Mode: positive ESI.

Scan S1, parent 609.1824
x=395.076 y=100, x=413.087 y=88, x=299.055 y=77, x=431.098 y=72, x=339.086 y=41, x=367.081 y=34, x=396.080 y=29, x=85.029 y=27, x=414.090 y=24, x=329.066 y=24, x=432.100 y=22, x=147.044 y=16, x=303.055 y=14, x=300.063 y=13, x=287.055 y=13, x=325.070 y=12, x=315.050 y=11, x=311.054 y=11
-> Main product ions: 431.098 C21H19O10+, 413.087 C21H17O9+, 339.086 C19H15O6+, 299.055 C16H11O6+. Ion C28H33O15+, likely [M+H]+ of C28H32O15; structure open. Estimated probability 0.99. It comes off at 189 s.

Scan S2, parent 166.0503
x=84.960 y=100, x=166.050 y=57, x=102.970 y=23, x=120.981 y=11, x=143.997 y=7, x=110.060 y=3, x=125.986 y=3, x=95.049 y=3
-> Likely calcium adduct ion: CaC2H12N3O3+. Estimated probability 0.59. It comes off at 190 s.

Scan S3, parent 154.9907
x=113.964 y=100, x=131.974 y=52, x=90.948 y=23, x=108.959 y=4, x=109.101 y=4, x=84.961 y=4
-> Reads as inorganic or metal-containing ion. Estimated probability 0.80. It comes off at 194 s.

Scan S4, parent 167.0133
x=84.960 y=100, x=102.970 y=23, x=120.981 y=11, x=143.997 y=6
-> Reads as inorganic or metal-containing ion. Estimated probability 0.80. It comes off at 195 s.

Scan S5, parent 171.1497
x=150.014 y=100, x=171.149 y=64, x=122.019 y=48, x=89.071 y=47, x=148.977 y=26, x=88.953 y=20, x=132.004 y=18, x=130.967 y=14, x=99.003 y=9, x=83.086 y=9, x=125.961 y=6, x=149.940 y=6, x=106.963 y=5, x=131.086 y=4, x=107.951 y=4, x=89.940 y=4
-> Best ion formula, uncertain: C9H19N2O+. This spectrum alone may not be enough to confirm it. Some main peaks are unassigned, so the spectrum may be mixed. It comes off at 196 s.

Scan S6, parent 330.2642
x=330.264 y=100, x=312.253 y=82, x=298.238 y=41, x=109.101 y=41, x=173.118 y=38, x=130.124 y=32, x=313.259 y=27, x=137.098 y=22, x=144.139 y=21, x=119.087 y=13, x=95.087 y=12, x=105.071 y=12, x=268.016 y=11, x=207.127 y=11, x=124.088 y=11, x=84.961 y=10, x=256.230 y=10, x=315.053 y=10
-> Precursor loses H2O to 312.253, CH4O to 298.238. Assigned ions: 312.253 C18H34NO3+, 298.238 C17H32NO3+. Ion formula C18H36NO4+; adduct and structure open. Estimated probability 1.00. It comes off at 196 s.

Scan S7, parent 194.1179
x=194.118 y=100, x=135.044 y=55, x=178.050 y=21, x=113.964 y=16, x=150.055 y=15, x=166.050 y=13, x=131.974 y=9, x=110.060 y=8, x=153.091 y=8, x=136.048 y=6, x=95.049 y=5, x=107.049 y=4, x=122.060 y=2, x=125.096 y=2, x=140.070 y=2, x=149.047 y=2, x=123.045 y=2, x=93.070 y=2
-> Precursor loses C3H9N to 135.044. Assigned ions: 153.091 C9H13O2+, 150.055 C8H8NO2+, 135.044 C8H7O2+, 110.060 C6H8NO+. Ion C11H16NO2+, likely [M+H]+ of C11H15NO2; structure open. Estimated probability 0.73. It comes off at 196 s.

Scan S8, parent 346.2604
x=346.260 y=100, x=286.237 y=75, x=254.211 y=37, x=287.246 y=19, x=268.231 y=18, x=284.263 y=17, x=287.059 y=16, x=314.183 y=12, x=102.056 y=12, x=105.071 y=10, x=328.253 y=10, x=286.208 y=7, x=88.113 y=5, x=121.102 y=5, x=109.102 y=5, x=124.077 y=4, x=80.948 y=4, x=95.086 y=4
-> Fragments: 286.237 C16H32NO3+, 254.211 C15H28NO2+. Best ion formula, uncertain: C18H36NO5+. Estimated probability 0.72. It comes off at 198 s.

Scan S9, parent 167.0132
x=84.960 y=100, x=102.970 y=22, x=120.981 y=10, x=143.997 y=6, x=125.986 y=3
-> Reads as inorganic or metal-containing ion. Estimated probability 0.80. It comes off at 201 s.

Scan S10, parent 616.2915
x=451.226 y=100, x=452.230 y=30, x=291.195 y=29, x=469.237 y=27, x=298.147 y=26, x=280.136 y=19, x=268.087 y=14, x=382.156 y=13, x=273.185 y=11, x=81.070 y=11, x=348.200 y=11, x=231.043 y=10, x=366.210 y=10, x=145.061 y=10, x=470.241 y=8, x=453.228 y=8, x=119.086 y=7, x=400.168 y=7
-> Best ion formula, uncertain: C28H46N3O10S+. Another ion of the same compound would help confirm this. Estimated probability 0.55. It comes off at 202 s.

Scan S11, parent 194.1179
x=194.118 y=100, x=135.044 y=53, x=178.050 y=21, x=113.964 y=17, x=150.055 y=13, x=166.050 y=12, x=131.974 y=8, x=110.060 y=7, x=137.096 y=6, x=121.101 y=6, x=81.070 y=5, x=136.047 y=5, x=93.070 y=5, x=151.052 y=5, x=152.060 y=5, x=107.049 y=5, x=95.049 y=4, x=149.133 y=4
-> Precursor loses C3H9N to 135.044. Fragment formulas: 150.055 C8H8NO2+, 137.096 C9H13O+, 135.044 C8H7O2+, 110.060 C6H8NO+, 93.070 C7H9+, 81.070 C6H9+. Ion C11H16NO2+, likely [M+H]+ of C11H15NO2; structure open. Estimated probability 0.71. It comes off at 203 s.

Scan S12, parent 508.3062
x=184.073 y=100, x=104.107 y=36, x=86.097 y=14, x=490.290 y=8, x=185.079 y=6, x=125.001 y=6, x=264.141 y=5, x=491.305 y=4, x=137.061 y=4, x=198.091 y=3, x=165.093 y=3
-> Main product ions: 490.290 C24H45NO7P+, 184.073 C5H15NO4P+, 104.107 C5H14NO+, 86.097 C5H12N+. Ion C24H47NO8P+, likely [M+H]+ of C24H46NO8P; structure open. Class: Glycerophospholipids. Estimated probability 0.83. It comes off at 203 s.

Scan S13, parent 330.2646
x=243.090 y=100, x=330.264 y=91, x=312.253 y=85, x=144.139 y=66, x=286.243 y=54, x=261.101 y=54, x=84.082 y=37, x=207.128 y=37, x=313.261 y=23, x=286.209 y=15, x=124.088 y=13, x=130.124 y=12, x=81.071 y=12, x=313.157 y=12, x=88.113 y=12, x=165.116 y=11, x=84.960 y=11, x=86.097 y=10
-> Precursor loses H2O to 312.253. Ion formula C18H36NO4+; adduct and structure open. This scan alone may not settle the call. It comes off at 203 s.

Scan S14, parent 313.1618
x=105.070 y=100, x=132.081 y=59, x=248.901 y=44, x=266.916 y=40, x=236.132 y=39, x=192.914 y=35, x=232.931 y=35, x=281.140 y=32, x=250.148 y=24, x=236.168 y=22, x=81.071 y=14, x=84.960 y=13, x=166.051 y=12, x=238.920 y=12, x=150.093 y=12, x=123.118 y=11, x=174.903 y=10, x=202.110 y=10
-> Small ions: 132.081 C9H10N+, 105.070 C8H9+, 81.071 C6H9+. No confident formula. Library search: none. It comes off at 204 s.

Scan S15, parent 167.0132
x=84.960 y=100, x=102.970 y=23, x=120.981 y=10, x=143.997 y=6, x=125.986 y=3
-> Reads as inorganic or metal-containing ion. Estimated probability 0.80. It comes off at 207 s.

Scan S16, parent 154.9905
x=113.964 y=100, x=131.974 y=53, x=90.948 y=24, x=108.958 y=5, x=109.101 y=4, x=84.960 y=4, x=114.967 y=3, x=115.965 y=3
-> Reads as inorganic or metal-containing ion. Estimated probability 0.80. It comes off at 208 s.

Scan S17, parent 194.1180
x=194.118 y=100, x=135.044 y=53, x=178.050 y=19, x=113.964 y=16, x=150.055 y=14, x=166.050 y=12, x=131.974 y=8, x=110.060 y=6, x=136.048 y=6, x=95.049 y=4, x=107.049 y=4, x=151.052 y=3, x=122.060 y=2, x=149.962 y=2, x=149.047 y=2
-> Precursor loses C3H9N to 135.044. Peaks explained: 150.055 C8H8NO2+, 135.044 C8H7O2+. Ion C11H16NO2+, likely [M+H]+ of C11H15NO2; structure open. Estimated probability 0.73. It comes off at 208 s.

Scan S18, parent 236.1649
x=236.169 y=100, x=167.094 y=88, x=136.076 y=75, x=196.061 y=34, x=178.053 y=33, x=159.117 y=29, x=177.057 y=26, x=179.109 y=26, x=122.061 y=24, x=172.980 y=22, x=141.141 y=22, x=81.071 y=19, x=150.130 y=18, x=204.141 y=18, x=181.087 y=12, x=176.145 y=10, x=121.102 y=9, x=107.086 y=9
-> Precursor loses C2H4O2 to 176.145. Small ions: 159.117 C12H15+, 107.086 C8H11+. No confident formula. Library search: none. It comes off at 209 s.

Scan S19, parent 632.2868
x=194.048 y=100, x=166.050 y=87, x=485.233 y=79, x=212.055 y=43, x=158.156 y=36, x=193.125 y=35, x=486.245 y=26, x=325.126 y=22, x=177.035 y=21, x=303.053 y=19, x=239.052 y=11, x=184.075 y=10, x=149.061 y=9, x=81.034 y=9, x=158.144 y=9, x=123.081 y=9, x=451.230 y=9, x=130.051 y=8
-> Best ion formula, uncertain: C28H46N3O11S+. This scan alone may not settle the call. Estimated probability 0.53. It comes off at 210 s.

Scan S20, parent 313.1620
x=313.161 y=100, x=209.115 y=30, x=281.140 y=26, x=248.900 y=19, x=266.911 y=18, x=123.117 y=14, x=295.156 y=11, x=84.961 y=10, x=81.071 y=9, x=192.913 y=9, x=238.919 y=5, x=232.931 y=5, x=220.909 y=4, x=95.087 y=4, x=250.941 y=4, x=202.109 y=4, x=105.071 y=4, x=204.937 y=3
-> Fragments: 209.115 C10H18NaO3+, 123.117 C9H15+. Ion C14H26NaO6+, likely [M+Na]+ of C14H26O6; structure open. It comes off at 211 s.

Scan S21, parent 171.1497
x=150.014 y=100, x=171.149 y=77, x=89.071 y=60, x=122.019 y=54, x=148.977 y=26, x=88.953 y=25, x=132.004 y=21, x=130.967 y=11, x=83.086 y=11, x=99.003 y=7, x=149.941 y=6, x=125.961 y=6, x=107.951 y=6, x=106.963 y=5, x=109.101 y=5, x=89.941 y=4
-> Best ion formula, uncertain: C9H19N2O+. This spectrum alone may not be enough to confirm it. Some main peaks are unassigned, so the spectrum may be mixed. It comes off at 212 s.

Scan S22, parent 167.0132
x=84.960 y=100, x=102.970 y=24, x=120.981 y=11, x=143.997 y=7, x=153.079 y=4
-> Reads as inorganic or metal-containing ion. Estimated probability 0.80. It comes off at 213 s.

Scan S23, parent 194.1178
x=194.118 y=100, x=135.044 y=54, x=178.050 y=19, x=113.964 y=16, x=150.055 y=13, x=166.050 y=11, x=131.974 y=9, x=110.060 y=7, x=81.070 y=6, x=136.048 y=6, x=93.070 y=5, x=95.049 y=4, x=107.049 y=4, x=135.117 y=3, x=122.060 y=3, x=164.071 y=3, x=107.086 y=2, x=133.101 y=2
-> Precursor loses C3H9N to 135.044. Main product ions: 150.055 C8H8NO2+, 135.044 C8H7O2+, 110.060 C6H8NO+, 81.070 C6H9+. Ion C11H16NO2+, likely [M+H]+ of C11H15NO2; structure open. Estimated probability 0.72. It comes off at 215 s.

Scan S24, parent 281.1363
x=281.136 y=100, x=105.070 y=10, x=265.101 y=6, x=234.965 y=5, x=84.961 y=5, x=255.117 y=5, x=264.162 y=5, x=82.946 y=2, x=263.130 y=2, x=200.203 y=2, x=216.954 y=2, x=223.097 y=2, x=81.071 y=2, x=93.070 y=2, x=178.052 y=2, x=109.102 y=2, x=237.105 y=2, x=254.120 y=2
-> Best ion formula, uncertain: C13H22NaO5+. This scan alone may not settle the call. It comes off at 217 s.

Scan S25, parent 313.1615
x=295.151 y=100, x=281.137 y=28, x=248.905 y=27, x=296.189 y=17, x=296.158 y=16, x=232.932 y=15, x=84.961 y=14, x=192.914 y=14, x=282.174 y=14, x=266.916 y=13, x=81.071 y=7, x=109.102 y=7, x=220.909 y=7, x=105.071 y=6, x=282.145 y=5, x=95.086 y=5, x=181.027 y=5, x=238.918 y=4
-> Precursor loses H2O to 295.151, CH4O to 281.137. Small ions: 81.071 C6H9+. Candidate ion formulas, none certain: C20H25OS+ (score 0.19, explains 38%); C11H25N2O8+ (score 0.19, explains 30%). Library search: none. It comes off at 217 s.

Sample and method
Sample origin: Zea mays
Instrument: Q-Exactive
Preparation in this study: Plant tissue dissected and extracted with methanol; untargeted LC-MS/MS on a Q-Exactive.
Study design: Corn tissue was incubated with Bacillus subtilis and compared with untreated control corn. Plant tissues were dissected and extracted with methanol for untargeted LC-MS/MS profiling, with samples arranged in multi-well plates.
Extract: methanol
Treatment: untreated control
Material: corn plant tissue
Study: Corn-Bacillus Interaction V
Keywords: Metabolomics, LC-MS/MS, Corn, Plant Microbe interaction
